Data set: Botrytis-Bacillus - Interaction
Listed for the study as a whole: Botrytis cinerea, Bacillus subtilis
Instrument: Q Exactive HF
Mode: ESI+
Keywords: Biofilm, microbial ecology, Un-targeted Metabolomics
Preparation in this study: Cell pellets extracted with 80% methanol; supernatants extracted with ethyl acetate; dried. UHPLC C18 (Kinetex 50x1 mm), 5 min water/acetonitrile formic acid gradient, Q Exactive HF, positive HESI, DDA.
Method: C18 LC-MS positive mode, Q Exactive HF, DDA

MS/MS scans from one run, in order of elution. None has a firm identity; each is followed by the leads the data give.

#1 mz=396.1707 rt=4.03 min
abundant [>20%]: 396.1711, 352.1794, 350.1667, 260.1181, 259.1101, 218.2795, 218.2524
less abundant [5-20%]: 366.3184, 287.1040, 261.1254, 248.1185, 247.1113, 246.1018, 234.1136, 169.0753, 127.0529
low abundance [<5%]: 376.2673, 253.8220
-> Precursor loses CH2O2 to 350.1667.

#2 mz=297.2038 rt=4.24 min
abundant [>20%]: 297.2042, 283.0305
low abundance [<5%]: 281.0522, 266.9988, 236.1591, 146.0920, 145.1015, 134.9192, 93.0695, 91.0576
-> Ion formula probably C15H30NaO4+.

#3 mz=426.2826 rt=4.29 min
abundant [>20%]: 426.2820 [C21H41NNaO6+ precursor], 364.2827 [C20H39NNaO3+ loss of CH2O3], 219.7767
less abundant [5-20%]: 408.2700, 325.2348 [C17H34NaO4+], 219.8027, 215.1384, 142.0474 [C4H9NNaO3+], 70.0657 [C4H8N+]
low abundance [<5%]: 307.2223, 270.3016, 249.2209 [C17H29O+], 126.0719, 87.8854
-> Ion formula probably C21H41NNaO6+. (p = 0.74)
